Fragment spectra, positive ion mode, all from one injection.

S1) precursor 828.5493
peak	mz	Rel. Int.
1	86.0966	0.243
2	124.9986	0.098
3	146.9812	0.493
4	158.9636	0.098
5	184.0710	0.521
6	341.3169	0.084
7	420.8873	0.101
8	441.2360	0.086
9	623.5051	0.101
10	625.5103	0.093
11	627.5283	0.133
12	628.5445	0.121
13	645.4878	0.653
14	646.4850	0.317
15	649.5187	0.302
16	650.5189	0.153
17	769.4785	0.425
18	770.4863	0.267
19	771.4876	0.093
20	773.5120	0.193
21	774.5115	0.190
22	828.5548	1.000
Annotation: Best ion formula, uncertain: C46H80NNaO8P+. It comes off at 7.4 min.
Peak formulas, by exact mass: 86.0966 C5H12N+ | 146.9812 C2H5NaO4P+ | 769.4785 C43H71NaO8P+ | 828.5548 precursor

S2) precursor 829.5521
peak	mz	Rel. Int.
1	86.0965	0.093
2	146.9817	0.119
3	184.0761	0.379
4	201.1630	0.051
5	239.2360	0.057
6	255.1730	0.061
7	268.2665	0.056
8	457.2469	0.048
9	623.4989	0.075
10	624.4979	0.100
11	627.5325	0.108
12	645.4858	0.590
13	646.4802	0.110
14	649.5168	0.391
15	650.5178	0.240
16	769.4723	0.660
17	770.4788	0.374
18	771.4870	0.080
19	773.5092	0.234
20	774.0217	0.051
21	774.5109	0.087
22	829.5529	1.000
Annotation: Best ion formula, uncertain: C46H80NNaO8P+. The selected precursor is its M+1 isotope peak. It comes off at 6.6 min.

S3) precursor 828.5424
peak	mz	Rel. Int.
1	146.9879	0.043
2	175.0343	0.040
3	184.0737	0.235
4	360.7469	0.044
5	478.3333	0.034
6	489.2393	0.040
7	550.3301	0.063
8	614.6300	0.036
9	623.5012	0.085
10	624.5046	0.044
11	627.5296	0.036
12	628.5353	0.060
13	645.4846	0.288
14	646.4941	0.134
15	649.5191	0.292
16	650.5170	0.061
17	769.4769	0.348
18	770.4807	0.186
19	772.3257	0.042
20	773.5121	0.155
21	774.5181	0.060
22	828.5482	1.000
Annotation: Best ion formula, uncertain: C46H80NNaO8P+. This scan alone may not settle the call. It comes off at 6.7 min.
Peak formulas, by exact mass: 769.4769 C43H71NaO8P+ | 770.4807 C42H70NNaO8P+ | 828.5482 precursor

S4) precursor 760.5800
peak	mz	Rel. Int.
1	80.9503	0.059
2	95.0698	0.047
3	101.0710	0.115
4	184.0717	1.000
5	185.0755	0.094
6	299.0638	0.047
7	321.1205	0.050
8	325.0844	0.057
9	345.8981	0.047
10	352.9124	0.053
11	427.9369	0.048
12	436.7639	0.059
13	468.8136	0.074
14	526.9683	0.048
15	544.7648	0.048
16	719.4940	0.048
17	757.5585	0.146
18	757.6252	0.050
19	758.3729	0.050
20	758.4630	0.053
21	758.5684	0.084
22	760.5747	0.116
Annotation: Best ion formula, uncertain: C42H83NO8P+. It comes off at 7.2 min.
Peak formulas, by exact mass: 184.0717 C5H15NO4P+

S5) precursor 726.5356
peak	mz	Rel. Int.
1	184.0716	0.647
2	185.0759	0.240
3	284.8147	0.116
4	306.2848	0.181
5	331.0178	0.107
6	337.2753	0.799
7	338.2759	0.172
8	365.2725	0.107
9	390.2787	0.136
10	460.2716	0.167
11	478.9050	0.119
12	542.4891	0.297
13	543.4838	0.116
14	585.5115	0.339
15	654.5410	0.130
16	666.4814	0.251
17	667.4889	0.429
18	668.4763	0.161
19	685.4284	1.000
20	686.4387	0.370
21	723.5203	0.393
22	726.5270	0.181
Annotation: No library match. No confident formula. Losses from the precursor: C2H8NO4P to 585.5115. It comes off at 6.6 min.

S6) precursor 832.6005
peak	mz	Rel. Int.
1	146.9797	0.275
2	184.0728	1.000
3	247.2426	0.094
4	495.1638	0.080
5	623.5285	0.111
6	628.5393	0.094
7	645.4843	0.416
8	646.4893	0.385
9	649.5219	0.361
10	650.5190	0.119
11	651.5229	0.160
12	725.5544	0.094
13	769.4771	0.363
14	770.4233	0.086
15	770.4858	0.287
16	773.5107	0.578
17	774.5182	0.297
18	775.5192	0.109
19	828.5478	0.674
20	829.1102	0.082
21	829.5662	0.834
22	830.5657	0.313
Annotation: Best ion formula, uncertain: C47H88KNO6P+. Another ion of the same compound would help confirm this. It comes off at 6.7 min.

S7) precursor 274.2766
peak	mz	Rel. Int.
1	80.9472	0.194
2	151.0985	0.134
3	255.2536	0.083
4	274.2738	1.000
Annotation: Best ion formula, uncertain: C16H36NO2+. This scan alone may not settle the call. It comes off at 6.7 min.

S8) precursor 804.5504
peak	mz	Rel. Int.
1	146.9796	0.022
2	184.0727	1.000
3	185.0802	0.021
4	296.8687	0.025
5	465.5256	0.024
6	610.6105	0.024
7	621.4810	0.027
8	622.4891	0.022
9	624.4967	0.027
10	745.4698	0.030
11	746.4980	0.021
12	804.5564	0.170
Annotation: C46H79NO8P+; most likely C46H78NO8P as [M+H]+. No structure assigned. Likely class: Glycerophospholipids. It comes off at 7.3 min.
Peak formulas, by exact mass: 184.0727 C5H15NO4P+ | 804.5564 precursor

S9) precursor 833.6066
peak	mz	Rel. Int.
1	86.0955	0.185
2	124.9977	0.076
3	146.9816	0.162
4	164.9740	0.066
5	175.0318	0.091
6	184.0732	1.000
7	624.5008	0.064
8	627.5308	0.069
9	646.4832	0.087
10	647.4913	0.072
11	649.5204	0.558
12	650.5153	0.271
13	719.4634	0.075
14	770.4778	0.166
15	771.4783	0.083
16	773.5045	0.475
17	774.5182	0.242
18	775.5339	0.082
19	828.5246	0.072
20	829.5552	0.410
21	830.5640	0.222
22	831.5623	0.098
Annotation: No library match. No confident formula. Fragments with one fitting formula: 86.0955 C5H12N+. It comes off at 6.5 min.

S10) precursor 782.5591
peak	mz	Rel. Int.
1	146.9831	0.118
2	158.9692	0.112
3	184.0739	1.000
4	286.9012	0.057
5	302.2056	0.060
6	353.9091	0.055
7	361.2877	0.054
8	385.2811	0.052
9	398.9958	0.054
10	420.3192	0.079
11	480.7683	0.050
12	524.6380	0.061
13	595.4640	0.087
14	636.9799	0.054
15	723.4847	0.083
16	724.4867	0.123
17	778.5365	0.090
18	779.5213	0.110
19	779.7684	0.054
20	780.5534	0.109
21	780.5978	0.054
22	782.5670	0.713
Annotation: Best ion formula, uncertain: C42H82NNaO8P+. This scan alone may not settle the call. It comes off at 7.3 min.
Peak formulas, by exact mass: 385.2811 C20H43NaO3P+ | 724.4867 C38H72NNaO8P+ | 782.5670 precursor

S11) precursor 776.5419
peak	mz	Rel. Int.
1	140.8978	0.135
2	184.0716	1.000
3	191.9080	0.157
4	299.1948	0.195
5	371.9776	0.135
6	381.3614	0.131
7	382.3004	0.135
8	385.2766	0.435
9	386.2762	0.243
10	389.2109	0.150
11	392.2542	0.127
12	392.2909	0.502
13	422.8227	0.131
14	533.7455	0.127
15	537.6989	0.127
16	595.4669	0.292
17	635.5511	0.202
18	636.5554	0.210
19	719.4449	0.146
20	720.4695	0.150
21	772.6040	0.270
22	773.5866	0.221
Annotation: A weak lead: PS 35:1, C41H78NO10P, [M+H]+. It comes off at 7.0 min.
Peak formulas, by exact mass: 184.0716 C5H15NO4P+

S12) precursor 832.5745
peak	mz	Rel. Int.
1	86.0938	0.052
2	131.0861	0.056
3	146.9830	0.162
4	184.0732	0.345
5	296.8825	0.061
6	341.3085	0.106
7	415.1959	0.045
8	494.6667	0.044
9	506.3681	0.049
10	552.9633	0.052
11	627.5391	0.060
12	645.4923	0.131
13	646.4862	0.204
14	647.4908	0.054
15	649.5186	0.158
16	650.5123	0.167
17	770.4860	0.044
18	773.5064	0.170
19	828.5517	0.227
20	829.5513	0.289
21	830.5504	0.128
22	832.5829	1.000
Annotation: Best ion formula, uncertain: C46H84NNaO8P+. This scan alone may not settle the call. It comes off at 7.4 min.
Peak formulas, by exact mass: 131.0861 C10H11+ | 773.5064 C43H75NaO8P+ | 832.5829 precursor

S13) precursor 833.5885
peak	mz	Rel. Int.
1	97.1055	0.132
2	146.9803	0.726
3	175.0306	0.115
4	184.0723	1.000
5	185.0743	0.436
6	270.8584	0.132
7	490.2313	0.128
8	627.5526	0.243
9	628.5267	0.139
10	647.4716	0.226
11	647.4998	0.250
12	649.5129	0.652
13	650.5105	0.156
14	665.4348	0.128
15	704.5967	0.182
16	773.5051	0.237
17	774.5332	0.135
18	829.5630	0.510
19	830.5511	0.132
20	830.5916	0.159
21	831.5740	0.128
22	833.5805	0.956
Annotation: A weak lead: PC 40:7, C48H82NO8P, [M+H]+. The selected precursor is its M+1 isotope peak. It comes off at 7.3 min.

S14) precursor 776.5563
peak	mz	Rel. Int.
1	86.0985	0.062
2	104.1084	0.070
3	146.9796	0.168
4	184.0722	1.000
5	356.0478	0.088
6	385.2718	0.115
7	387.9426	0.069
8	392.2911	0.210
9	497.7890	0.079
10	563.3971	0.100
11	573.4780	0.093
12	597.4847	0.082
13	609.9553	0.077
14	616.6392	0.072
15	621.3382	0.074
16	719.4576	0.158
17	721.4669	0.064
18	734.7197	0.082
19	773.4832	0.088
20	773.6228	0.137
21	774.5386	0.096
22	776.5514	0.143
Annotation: Best ion formula, uncertain: C45H79NO7P+. It comes off at 6.8 min.
Peak formulas, by exact mass: 104.1084 C5H14NO+ | 184.0722 C5H15NO4P+ | 776.5514 precursor

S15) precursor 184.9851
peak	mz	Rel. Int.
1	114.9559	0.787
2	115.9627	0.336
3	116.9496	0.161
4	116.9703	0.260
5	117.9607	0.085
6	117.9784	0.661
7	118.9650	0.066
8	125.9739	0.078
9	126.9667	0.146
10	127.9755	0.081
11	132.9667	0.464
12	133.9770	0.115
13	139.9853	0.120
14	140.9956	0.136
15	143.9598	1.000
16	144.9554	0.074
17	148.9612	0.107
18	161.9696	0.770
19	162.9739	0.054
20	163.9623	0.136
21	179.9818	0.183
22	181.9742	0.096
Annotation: Reads as inorganic or metal-containing ion. It comes off at 7.5 min.

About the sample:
Source: Homo sapiens
MS platform: maXis
Study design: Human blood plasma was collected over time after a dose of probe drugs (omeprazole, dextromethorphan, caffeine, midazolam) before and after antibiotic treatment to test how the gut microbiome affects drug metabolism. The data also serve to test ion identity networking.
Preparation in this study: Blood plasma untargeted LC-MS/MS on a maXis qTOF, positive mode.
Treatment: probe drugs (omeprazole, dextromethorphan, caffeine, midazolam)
Material: blood plasma
Method: LC-MS/MS positive mode maXis
Clinical group: before antibiotics
Time: 005 min after dosing
Title: INN - Drug Metabolism Blood
Accession: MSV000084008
